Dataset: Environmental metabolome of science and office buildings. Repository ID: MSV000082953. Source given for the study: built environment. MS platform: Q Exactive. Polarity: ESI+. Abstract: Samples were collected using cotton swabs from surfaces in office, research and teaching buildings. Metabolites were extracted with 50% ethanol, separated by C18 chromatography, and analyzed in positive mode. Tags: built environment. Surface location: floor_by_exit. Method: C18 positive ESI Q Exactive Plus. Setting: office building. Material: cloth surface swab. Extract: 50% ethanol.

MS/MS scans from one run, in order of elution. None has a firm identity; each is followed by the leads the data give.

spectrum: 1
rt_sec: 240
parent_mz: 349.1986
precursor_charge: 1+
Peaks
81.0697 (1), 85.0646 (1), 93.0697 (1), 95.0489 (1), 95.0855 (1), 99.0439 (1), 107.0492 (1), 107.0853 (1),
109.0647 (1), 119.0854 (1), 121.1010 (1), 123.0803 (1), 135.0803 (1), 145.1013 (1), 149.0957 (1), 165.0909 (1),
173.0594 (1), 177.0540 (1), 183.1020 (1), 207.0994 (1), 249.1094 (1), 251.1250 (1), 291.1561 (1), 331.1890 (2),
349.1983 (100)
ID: Ion formula probably C18H30NaO5+. A better scan would help confirm this. (p = 0.80).
Peaks: 349.1983 = C18H30NaO5+ (precursor); 291.1561 = C15H24NaO4+ (C3H6O lost); 251.1250 = C12H20NaO4+ (C6H10O lost); 249.1094 = C12H18NaO4+; 207.0994 = C10H16NaO3+; 183.1020 = C10H15O3+; 177.0540 = C10H9O3+; 173.0594 = C11H9O2+; 165.0909 = C10H13O2+; 149.0957 = C10H13O+; 145.1013 = C11H13+; 135.0803 = C9H11O+; 123.0803 = C8H11O+; 121.1010 = C9H13+; 119.0854 = C9H11+; 109.0647 = C7H9O+; 107.0853 = C8H11+; 107.0492 = C7H7O+; 99.0439 = C5H7O2+; 95.0855 = C7H11+; 95.0489 = C6H7O+; 93.0697 = C7H9+; 85.0646 = C5H9O+; 81.0697 = C6H9+

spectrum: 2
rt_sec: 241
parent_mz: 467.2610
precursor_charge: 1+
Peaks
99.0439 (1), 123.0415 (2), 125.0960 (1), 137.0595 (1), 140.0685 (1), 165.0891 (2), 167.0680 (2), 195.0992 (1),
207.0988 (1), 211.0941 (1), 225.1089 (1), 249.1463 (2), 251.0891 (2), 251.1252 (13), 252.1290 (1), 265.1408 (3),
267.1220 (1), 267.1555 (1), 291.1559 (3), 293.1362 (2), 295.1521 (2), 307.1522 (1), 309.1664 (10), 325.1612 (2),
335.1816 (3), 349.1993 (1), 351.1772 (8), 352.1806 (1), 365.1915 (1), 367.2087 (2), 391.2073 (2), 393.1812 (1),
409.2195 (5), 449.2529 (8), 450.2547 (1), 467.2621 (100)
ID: Likely formula C23H40O8 ([M+Na]+, ion C23H40NaO8+). A better scan would help confirm this. (p = 0.76).
Peaks: 467.2621 = C23H40NaO8+ (precursor); 409.2195 = C20H34NaO7+ (C3H6O lost); 391.2073 = C20H32NaO6+ (C3H8O2 lost); 367.2087 = C18H32NaO6+; 351.1772 = C17H28NaO6+; 335.1816 = C17H28NaO5+; 325.1612 = C15H26NaO6+; 309.1664 = C15H26NaO5+; 295.1521 = C14H24NaO5+; 293.1362 = C14H22NaO5+; 291.1559 = C15H24NaO4+; 267.1555 = C13H24NaO4+; 267.1220 = C14H19O5+; 265.1408 = C13H22NaO4+; 251.1252 = C12H20NaO4+; 251.0891 = C11H16NaO5+; 249.1463 = C13H22NaO3+; 225.1089 = C10H18NaO4+; 211.0941 = C9H16NaO4+; 207.0988 = C10H16NaO3+; 195.0992 = C9H16NaO3+; 167.0680 = C7H12NaO3+; 165.0891 = C8H14NaO2+; 137.0595 = C8H9O2+; 125.0960 = C8H13O+; 123.0415 = C5H8NaO2+; 99.0439 = C5H7O2+

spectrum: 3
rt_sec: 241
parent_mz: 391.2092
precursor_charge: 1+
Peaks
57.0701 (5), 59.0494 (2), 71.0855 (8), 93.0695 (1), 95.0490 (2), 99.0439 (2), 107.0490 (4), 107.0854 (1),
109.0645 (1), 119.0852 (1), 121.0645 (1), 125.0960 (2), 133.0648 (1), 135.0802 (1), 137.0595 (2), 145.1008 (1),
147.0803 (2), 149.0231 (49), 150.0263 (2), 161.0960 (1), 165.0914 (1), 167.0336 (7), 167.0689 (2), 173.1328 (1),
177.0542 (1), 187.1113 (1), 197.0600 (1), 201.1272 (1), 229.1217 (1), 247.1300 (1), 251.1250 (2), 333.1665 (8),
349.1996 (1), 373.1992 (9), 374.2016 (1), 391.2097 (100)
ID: Ion formula probably C20H32NaO6+. (p = 0.67).
Peaks: 391.2097 = C20H32NaO6+ (precursor); 373.1992 = C20H30NaO5+ (H2O lost); 333.1665 = C17H26NaO5+ (C3H6O lost); 167.0336 = C8H7O4+; 149.0231 = C8H5O3+; 107.0490 = C7H7O+; 71.0855 = C5H11+; 57.0701 = C4H9+

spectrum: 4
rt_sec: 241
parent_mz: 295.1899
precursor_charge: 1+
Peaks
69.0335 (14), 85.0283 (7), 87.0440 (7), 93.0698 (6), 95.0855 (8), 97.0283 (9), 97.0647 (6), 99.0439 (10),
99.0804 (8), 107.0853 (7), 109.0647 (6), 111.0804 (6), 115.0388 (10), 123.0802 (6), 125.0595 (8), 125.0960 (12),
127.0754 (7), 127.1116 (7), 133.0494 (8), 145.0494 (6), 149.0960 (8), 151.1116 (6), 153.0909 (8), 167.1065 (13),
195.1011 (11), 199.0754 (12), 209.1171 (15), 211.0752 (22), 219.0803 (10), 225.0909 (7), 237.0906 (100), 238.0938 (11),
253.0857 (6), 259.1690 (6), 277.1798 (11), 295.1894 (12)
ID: Likely formula C17H26O4 ([M+H]+, ion C17H27O4+). Much of the strong signal is not assigned to this ion.

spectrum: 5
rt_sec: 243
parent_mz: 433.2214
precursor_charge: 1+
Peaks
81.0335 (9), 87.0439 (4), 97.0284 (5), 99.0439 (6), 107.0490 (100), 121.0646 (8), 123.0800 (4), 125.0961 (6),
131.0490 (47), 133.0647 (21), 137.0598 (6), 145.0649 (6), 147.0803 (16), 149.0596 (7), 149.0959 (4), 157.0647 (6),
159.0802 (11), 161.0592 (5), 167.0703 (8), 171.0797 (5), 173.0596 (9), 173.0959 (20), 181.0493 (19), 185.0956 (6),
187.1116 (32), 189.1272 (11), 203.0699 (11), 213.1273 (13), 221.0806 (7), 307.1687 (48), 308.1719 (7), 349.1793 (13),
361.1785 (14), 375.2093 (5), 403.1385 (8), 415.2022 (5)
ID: Formula candidates: C24H33O7+, score 0.88. The first would be C24H32O7 as [M+H]+. If C24H33O7+: fragments: 361.1785 C24H25O3+, 349.1793 C23H25O3+, 307.1687 C21H23O2+, 221.0806 C12H13O4+, 213.1273 C15H17O+, 203.0699 C12H11O3+, 189.1272 C13H17O+, 187.1116 C13H15O+, 185.0956 C13H13O+, 181.0493 C9H9O4+, 173.0959 C12H13O+, 173.0596 C11H9O2+, 171.0797 C12H11O+, 167.0703 C9H11O3+, 161.0592 C10H9O2+, 159.0802 C11H11O+, 157.0647 C11H9O+, 149.0959 C10H13O+, 149.0596 C9H9O2+, 147.0803 C10H11O+, 145.0649 C10H9O+, 137.0598 C8H9O2+, 133.0647 C9H9O+, 131.0490 C9H7O+, 125.0961 C8H13O+, 123.0800 C8H11O+, 121.0646 C8H9O+, 107.0490 C7H7O+, 99.0439 C5H7O2+, 97.0284 C5H5O2+, 87.0439 C4H7O2+, 81.0335 C5H5O+. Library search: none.

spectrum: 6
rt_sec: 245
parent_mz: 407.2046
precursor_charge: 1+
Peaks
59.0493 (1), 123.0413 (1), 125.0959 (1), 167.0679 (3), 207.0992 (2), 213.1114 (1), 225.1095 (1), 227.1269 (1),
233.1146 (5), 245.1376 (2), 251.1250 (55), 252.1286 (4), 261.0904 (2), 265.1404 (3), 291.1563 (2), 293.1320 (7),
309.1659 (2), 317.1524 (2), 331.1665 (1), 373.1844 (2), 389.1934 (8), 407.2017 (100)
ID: Ion formula probably C20H32NaO7+. (p = 0.71).
Peaks: 407.2017 = C20H32NaO7+ (precursor); 389.1934 = C20H30NaO6+ (H2O lost); 265.1404 = C13H22NaO4+; 251.1250 = C12H20NaO4+; 233.1146 = C12H18NaO3+; 167.0679 = C7H12NaO3+

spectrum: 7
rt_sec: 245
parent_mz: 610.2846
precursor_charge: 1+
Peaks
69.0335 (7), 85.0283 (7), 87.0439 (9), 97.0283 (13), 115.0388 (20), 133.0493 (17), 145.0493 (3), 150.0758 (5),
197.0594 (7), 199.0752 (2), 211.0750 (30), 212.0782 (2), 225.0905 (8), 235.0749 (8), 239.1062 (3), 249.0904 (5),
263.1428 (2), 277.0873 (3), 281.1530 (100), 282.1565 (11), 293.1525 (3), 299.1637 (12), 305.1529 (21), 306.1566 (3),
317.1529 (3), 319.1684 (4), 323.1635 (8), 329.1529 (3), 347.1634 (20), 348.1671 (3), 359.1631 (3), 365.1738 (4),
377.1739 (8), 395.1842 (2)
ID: [M+NH4]+ of C30H40O12; a weak lead is Aceroside III, OCC1(O)COC(OCC2OC(OC3CCCCc4ccc(O)c(c4)Oc4ccc(cc4)CC3)C(O)C(O)C2O)C1O or something close to it. (p = 0.52).
Peaks: 323.1635 = C21H23O3+; 319.1684 = C22H23O2+; 305.1529 = C21H21O2+; 299.1637 = C19H23O3+; 281.1530 = C19H21O2+; 249.0904 = C17H13O2+; 235.0749 = C16H11O2+; 225.0905 = C15H13O2+; 211.0750 = C14H11O2+; 197.0594 = C13H9O2+; 150.0758 = C5H12NO4+; 133.0493 = C5H9O4+; 115.0388 = C5H7O3+; 97.0283 = C5H5O2+; 87.0439 = C4H7O2+; 85.0283 = C4H5O2+; 69.0335 = C4H5O+
Candidates for C30H40O12 [M+NH4]+, with the chance of each: Aceroside III, OCC1(O)COC(OCC2OC(OC3CCCCc4ccc(O)c(c4)Oc4ccc(cc4)CC3)C(O)C(O)C2O)C1O (0.34); OCC1(O)COC(OCC2OC(OC3CCCCc4ccc(O)c(c4)Oc4cccc(c4)CC3)C(O)C(O)C2O)C1O (0.13); not listed (0.53)

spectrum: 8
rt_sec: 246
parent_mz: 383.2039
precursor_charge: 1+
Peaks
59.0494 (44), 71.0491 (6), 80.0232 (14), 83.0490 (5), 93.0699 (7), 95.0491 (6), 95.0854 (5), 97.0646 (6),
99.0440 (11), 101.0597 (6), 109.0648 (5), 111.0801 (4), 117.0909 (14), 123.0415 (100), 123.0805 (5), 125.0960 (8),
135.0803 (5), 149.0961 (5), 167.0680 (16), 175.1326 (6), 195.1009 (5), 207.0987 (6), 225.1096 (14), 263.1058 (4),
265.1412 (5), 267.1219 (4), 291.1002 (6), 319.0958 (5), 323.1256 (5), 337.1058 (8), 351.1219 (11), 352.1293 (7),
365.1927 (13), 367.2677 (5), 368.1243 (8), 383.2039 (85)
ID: Ion formula probably C18H32NaO7+. Another ion of the same compound would help confirm this. (p = 0.85).
Peaks: 383.2039 = C18H32NaO7+ (precursor); 365.1927 = C18H30NaO6+ (H2O lost); 265.1412 = C13H22NaO4+; 225.1096 = C10H18NaO4+; 207.0987 = C10H16NaO3+; 195.1009 = C11H15O3+; 175.1326 = C9H19O3+; 167.0680 = C7H12NaO3+; 149.0961 = C10H13O+; 135.0803 = C9H11O+; 125.0960 = C8H13O+; 123.0805 = C8H11O+; 123.0415 = C5H8NaO2+; 117.0909 = C6H13O2+; 111.0801 = C7H11O+; 109.0648 = C7H9O+; 101.0597 = C5H9O2+; 99.0440 = C5H7O2+; 97.0646 = C6H9O+; 95.0854 = C7H11+; 95.0491 = C6H7O+; 93.0699 = C7H9+; 83.0490 = C5H7O+; 71.0491 = C4H7O+; 59.0494 = C3H7O+
